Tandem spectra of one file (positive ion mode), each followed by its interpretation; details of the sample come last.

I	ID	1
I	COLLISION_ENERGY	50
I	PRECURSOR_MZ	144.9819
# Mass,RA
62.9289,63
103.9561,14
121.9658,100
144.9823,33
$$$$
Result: Reads as inorganic or metal-containing ion. A better scan would help confirm this. Confidence 0.78. Retention time: 4.6 min.

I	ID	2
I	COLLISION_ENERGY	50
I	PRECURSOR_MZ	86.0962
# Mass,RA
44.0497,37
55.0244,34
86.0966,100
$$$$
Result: Likely formula C5H11N ([M+H]+, ion C5H12N+). A better scan would help confirm this. Confidence 0.82. Retention time: 4.5 min.
Chance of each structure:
- Piperidine, C1CCNCC1 as [M+H]+ 28%
- 4-aminopentan-2-ol, CC(N)CC(C)O as [M+H-H2O]+ 5%
- 3-methylbutan-1-imine, CC(C)CC=N as [M+H]+ 3%
- something else 64%
Peak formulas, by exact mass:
- 86.0966 C5H12N+ (precursor)
- 44.0497 C2H6N+ loss of C3H6

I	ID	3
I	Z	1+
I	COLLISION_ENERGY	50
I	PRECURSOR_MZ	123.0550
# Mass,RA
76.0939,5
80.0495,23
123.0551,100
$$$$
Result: Likely formula C6H6N2O ([M+H]+, ion C6H7N2O+). A better scan would help confirm this. Confidence 0.78. Retention time: 4.6 min.
Chance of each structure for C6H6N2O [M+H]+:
- Nicotinamide, NC(=O)c1cccnc1 44%
- Isonicotinamide, NC(=O)c1ccncc1 14%
- CC1=NNC(=O)C12C=C2 (in silico) 3%
- something else 39%
Peak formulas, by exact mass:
- 123.0551 C6H7N2O+ (precursor)
- 80.0495 C5H6N+ loss of HNCO

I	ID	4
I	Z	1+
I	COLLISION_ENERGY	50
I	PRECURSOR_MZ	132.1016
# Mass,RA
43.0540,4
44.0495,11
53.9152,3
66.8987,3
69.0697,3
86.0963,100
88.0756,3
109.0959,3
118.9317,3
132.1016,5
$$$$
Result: Likely Leucine, CC(C)CC(N)C(=O)O or a close isomer (C6H13NO2, [M+H]+). Likely class: Carboxylic acids and derivatives. Confidence 0.81. Retention time: 4.6 min.
Chance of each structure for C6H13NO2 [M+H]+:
- Leucine, CC(C)CC(N)C(=O)O 81%
- something else 19%
Peak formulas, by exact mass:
- 132.1016 C6H14NO2+ (precursor)
- 86.0963 C5H12N+ loss of CH2O2
- 44.0495 C2H6N+ loss of C4H8O2
- 43.0540 C3H7+ loss of C3H7NO2

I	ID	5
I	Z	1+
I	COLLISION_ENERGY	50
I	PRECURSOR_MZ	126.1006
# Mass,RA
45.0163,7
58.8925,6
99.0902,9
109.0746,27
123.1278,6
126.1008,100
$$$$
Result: Mass differences fit NH3 to 109.0746, HCN to 99.0902. Retention time: 4.6 min.

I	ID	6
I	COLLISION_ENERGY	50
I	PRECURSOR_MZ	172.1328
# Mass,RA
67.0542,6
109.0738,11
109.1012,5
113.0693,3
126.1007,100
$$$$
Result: Composition C9H18NO2+; not identified further. A better scan would help confirm this. Much of the strong signal is not assigned to this ion. The spectrum may be mixed. Retention time: 4.6 min.

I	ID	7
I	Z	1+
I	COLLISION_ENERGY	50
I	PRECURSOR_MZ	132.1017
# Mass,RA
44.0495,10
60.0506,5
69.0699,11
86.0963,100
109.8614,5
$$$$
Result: Likely formula C6H13NO2 ([M+H]+, ion C6H14NO2+). Likely class: Carboxylic acids and derivatives. Confidence 0.84. Retention time: 4.5 min.
Chance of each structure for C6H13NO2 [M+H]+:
- Isoleucine, CCC(C)C(N)C(=O)O 30%
- Leucine, CC(C)CC(N)C(=O)O 5%
- something else 65%
Peak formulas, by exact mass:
- 86.0963 C5H12N+ loss of CH2O2
- 69.0699 C5H9+ loss of CH5NO2
- 44.0495 C2H6N+ loss of C4H8O2

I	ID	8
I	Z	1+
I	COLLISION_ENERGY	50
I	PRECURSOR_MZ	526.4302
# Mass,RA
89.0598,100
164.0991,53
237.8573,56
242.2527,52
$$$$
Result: Tentative composition C27H60NO8+. A better scan would help confirm this. Much of the strong signal is not assigned to this ion. Retention time: 4.5 min.

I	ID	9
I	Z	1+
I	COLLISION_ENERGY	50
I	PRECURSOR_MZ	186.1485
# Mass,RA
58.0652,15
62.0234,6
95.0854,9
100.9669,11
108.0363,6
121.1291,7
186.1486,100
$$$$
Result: Likely formula C10H19NO2 ([M+H]+, ion C10H20NO2+). Confidence 0.80. Retention time: 4.5 min.
Peak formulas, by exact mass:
- 186.1486 C10H20NO2+ (precursor)
- 95.0854 C7H11+ loss of C3H9NO2
- 62.0234 CH4NO2+ loss of C9H16
- 58.0652 C3H8N+ loss of C7H12O2

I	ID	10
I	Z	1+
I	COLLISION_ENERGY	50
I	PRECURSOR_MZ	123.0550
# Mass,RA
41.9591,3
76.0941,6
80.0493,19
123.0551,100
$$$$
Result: Likely formula C6H6N2O ([M+H]+, ion C6H7N2O+). Confidence 0.86. Retention time: 4.5 min.
Chance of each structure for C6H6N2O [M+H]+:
- Nicotinamide, NC(=O)c1cccnc1 43%
- Isonicotinamide, NC(=O)c1ccncc1 11%
- 4H-pyrrolo[1,2-e][1,2,5]oxadiazine, C1=NOc2cccn2C1 5%
- something else 41%
Peak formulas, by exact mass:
- 123.0551 C6H7N2O+ (precursor)
- 80.0493 C5H6N+ loss of HNCO

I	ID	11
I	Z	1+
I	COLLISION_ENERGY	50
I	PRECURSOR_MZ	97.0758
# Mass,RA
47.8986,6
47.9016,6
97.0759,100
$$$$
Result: Composition C5H9N2+; not identified further. A better scan would help confirm this. Retention time: 4.5 min.

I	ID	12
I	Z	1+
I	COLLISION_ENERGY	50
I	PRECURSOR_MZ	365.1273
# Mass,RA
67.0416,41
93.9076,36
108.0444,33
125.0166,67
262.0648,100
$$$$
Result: Likely formula C16H20N4O4S ([M+H]+, ion C16H21N4O4S+). A better scan would help confirm this. Confidence 0.82. Retention time: 4.5 min.
Chance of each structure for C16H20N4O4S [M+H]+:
- Hydroxytorasemide, CC(C)NC(=O)NS(=O)(=O)c1cnccc1Nc1cccc(CO)c1 22%
- 4'-hydroxy torasemide, Cc1cc(Nc2ccncc2S(=O)(=O)NC(=O)NC(C)C)ccc1O 15%
- something else 63%
Peak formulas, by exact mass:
- 262.0648 C12H12N3O2S+ loss of C4H9NO2
- 125.0166 C5H5N2S+
- 108.0444 C6H6NO+

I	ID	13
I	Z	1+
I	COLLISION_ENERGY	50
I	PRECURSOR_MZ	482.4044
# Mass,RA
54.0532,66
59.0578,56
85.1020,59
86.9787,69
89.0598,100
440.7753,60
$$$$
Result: Tentative composition C25H56NO7+. A better scan would help confirm this. Much of the strong signal is not assigned to this ion. Retention time: 4.5 min.

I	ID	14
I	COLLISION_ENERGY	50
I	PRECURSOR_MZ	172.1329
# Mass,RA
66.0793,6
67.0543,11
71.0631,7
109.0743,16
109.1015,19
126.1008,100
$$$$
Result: Composition C9H18NO2+; not identified further. A better scan would help confirm this. Much of the strong signal is not assigned to this ion. The spectrum may be mixed. Retention time: 4.5 min.

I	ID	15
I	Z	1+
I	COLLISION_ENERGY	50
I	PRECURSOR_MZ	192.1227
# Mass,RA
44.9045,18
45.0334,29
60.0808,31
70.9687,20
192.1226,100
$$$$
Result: Likely formula C8H17NO4 ([M+H]+, ion C8H18NO4+). Confidence 0.81. Retention time: 4.5 min.
Peak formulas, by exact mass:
- 192.1226 C8H18NO4+ (precursor)
- 60.0808 C3H10N+ loss of C5H8O4
- 45.0334 C2H5O+ loss of C6H13NO3

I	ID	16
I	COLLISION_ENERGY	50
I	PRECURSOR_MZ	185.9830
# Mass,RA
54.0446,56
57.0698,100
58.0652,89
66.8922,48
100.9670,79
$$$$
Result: Reads as inorganic or metal-containing ion. A better scan would help confirm this. Confidence 0.78. The spectrum may be mixed. Retention time: 4.6 min.

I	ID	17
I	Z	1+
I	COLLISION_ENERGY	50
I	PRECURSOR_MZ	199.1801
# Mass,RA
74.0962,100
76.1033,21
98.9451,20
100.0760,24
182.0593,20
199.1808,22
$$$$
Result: Likely formula C11H22N2O ([M+H]+, ion C11H23N2O+). Confidence 0.78. Retention time: 4.5 min.
Chance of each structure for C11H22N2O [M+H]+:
- 3-cyclohexyl-1,1-diethylurea, CCN(CC)C(=O)NC1CCCCC1 37%
- something else 63%
Peak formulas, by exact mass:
- 199.1808 C11H23N2O+ (precursor)
- 100.0760 C5H10NO+ loss of C6H13N
- 74.0962 C4H12N+ loss of C7H11NO

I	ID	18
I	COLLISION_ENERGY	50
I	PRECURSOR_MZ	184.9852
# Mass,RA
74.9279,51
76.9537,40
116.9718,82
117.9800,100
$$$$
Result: Reads as inorganic or metal-containing ion. Confidence 0.65. Retention time: 4.6 min.

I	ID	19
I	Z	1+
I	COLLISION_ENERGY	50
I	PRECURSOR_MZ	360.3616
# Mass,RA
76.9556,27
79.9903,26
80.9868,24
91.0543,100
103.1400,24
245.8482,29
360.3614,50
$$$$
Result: Tentative composition C25H46N+. Retention time: 4.6 min.

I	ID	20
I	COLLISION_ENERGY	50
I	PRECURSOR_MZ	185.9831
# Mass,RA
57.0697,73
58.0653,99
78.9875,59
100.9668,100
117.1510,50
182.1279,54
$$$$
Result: Reads as inorganic or metal-containing ion. A better scan would help confirm this. Confidence 0.78. The spectrum may be mixed. Retention time: 4.5 min.

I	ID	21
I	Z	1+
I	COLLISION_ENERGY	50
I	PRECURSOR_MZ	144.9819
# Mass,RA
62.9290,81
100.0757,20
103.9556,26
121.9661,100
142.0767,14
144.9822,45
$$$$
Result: Reads as inorganic or metal-containing ion. Confidence 0.65. Retention time: 4.5 min.

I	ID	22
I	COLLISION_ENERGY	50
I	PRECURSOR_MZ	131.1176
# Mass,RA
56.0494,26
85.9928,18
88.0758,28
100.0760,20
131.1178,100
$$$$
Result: Likely formula C6H14N2O ([M+H]+, ion C6H15N2O+). Confidence 0.86. Retention time: 4.6 min.
Peak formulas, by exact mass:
- 131.1178 C6H15N2O+ (precursor)
- 100.0760 C5H10NO+ loss of CH5N
- 88.0758 C4H10NO+ loss of C2H5N
- 56.0494 C3H6N+ loss of C3H9NO

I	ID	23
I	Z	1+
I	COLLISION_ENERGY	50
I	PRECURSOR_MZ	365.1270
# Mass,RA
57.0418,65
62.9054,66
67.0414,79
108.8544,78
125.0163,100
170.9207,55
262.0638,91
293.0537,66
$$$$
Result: Composition C16H21N4O4S+; not identified further. A better scan would help confirm this. Much of the strong signal is not assigned to this ion. Retention time: 4.6 min.

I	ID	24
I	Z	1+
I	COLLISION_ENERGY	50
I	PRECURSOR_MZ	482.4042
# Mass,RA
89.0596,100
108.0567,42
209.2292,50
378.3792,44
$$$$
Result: Likely formula C25H52O7 ([M+NH4]+, ion C25H56NO7+). A better scan would help confirm this. Confidence 0.91. Retention time: 4.6 min.
Chance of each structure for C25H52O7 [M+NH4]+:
- CCCCCCCCCCCCCOCCOCCOCCOCCOCCOCCO 46%
- CC(C)CCCCCCCCCCOCCOCCOCCOCCOCCOCCO 3%
- something else 51%
Peak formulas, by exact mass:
- 108.0567 C7H8O+•

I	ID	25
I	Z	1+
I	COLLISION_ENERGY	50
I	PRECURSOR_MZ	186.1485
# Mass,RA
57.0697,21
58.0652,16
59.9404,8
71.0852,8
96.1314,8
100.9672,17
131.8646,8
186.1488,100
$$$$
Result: Tentative composition C10H20NO2+. Confidence 0.85. Retention time: 4.6 min.
Peak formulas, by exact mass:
- 186.1488 C10H20NO2+ (precursor)
- 71.0852 C5H11+ loss of C5H9NO2
- 58.0652 C3H8N+ loss of C7H12O2
- 57.0697 C4H9+ loss of C6H11NO2

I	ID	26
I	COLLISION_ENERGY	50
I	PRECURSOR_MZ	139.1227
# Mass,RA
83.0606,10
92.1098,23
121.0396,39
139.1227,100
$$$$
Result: Composition C8H15N2+; not identified further. The spectrum may be mixed. Retention time: 4.6 min.

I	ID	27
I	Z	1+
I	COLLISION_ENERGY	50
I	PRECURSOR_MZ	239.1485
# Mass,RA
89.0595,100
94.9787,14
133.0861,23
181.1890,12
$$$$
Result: Tentatively pentaethylene glycol, OCCOCCOCCOCCOCCO (C10H22O6, [M+H]+). Confidence 0.52. Retention time: 4.6 min.
Chance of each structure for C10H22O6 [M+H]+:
- pentaethylene glycol, OCCOCCOCCOCCOCCO 52%
- something else 48%
Peak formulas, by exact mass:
- 133.0861 C6H13O3+ loss of C4H10O3
- 89.0595 C4H9O2+ loss of C6H14O4

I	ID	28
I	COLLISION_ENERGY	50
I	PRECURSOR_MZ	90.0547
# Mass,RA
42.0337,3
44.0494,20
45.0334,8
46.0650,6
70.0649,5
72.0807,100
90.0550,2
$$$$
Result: Likely formula C3H7NO2 ([M+H]+, ion C3H8NO2+). The spectrum may be mixed. Retention time: 4.6 min.

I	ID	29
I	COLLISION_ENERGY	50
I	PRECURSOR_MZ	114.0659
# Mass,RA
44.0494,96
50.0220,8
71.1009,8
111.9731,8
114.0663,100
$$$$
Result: Likely formula C4H7N3O ([M+H]+, ion C4H8N3O+). Confidence 0.83. Retention time: 4.6 min.
Chance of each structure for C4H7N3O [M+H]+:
- Creatinine, CN1CC(=O)NC1=N 37%
- something else 63%
Peak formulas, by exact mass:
- 114.0663 C4H8N3O+ (precursor)
- 44.0494 C2H6N+ loss of C2H2N2O

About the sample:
Mass spectrometer: Thermo Orbitrap Exploris 240
This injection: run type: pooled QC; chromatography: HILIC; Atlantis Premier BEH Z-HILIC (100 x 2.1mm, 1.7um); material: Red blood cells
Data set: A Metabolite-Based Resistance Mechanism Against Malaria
